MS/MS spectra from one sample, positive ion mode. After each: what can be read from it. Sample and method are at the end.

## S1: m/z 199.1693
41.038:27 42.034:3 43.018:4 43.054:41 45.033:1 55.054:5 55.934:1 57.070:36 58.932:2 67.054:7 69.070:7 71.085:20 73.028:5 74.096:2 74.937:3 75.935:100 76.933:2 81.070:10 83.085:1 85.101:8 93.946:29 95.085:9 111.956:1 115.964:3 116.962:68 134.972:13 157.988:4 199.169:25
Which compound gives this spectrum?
Ion formula C12H23O2+; adduct and structure open. Some main peaks are unassigned, so the spectrum may be mixed. RT 9.7 min. Energy setting: 35.

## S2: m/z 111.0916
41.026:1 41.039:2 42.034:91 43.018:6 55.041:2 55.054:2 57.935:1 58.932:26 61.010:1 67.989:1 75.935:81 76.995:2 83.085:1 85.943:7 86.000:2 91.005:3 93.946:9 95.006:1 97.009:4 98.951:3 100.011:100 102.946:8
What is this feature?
Tentative composition C6H11N2+. Some main peaks are unassigned, so the spectrum may be mixed. RT 11.2 min. Energy setting: 35.

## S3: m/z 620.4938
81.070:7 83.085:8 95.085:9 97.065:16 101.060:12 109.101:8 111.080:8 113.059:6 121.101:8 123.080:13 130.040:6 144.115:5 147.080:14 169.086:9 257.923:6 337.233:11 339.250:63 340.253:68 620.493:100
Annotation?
Tentative composition C36H68NaO6+. What was isolated is the M+1 isotope of that ion. Estimated probability 0.83. RT 11.9 min. Energy setting: 35.

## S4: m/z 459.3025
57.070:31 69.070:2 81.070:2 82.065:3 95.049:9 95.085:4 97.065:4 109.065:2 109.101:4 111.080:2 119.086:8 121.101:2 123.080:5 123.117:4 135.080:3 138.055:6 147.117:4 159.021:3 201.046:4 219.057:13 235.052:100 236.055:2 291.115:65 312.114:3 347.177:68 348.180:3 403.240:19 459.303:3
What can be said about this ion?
Ion C28H44O3P+, likely [M+H]+ of C28H43O3P; structure open. Estimated probability 0.86. RT 12.0 min. Energy setting: 35.
Assigned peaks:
- 459.303 C28H44O3P+ (precursor)
- 403.240 C24H36O3P+ loss of C4H8
- 347.177 C20H28O3P+
- 291.115 C16H20O3P+
- 235.052 C12H12O3P+
- 147.117 C11H15+
- 119.086 C9H11+
- 109.101 C8H13+
- 95.085 C7H11+
- 57.070 C4H9+
Candidates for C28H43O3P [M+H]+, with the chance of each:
- bis(2,4-ditert-butylphenyl) hydrogen phosphite, CC(C)(C)c1ccc(OP(O)Oc2ccc(C(C)(C)C)cc2C(C)(C)C)c(C(C)(C)C)c1: 49%
- bis(3,5-ditert-butylphenyl) hydrogen phosphite, CC(C)(C)c1cc(OP(O)Oc2cc(C(C)(C)C)cc(C(C)(C)C)c2)cc(C(C)(C)C)c1: 3%
- bis(3,4-ditert-butylphenyl) hydrogen phosphite, CC(C)(C)c1ccc(OP(O)Oc2ccc(C(C)(C)C)c(C(C)(C)C)c2)cc1C(C)(C)C: 3%
- not listed: 45%

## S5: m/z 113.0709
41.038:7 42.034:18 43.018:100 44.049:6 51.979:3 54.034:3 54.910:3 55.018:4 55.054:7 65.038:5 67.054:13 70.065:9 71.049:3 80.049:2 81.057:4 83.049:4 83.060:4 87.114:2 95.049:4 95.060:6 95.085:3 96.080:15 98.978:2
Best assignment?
Ion C5H9N2O+, likely [M+H]+ of C5H8N2O; structure open. Estimated probability 0.84. RT 12.6 min. Energy setting: 35.
Assigned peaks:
- 95.060 C5H7N2+ loss of H2O
- 83.060 C4H7N2+ loss of CH2O
- 70.065 C4H8N+ loss of HNCO
- 55.054 C4H7+ loss of CH2N2O
- 44.049 C2H6N+ loss of C3H3NO
- 43.018 C2H3O+ loss of C3H6N2
- 42.034 C2H4N+ loss of C3H5NO
- 41.038 C3H5+ loss of C2H4N2O
Candidates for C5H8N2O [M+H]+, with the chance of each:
- 4,5-dimethyl-1,3-oxazol-2-amine, Cc1nc(N)oc1C: 8%
- CC(=O)CC1(C)N=N1 (in silico): 6%
- 1-(4,5-dihydro-1H-pyrazol-3-yl)ethanone, CC(=O)C1=NNCC1: 3%
- not listed: 83%

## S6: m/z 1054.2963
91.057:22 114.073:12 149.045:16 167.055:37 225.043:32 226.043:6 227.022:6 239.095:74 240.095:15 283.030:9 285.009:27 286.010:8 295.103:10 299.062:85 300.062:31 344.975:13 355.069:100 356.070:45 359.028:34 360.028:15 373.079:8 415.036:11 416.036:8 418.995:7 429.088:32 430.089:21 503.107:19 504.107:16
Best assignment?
Likely siloxane background ion. Estimated probability 0.95. RT 12.8 min. Energy setting: 35.

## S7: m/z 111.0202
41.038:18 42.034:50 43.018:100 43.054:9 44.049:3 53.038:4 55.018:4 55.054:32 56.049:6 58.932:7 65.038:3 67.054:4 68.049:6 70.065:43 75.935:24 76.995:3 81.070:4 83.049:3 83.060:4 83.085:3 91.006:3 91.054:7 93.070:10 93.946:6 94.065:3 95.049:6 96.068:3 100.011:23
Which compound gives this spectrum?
No annotation. RT 12.8 min. Energy setting: 35.

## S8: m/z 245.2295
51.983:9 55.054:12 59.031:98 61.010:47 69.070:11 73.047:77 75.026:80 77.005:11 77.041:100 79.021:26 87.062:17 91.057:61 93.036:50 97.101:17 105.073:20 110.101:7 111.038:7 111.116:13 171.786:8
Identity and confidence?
Unknown. RT 15.0 min. Energy setting: 35.

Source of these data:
Organism or sample type: Homo sapiens
Mass spectrometer: Thermo Orbitrap Fusion Lumos Tribrid
Sample metadata: treatment: CD19 CAR T cell therapy; method: reversed-phase positive; time: day 28 after CAR T infusion; clinical group: leukemia, short-term responder to CD19 CAR T therapy; material: bone marrow serum; outcome: Short term responders
Project: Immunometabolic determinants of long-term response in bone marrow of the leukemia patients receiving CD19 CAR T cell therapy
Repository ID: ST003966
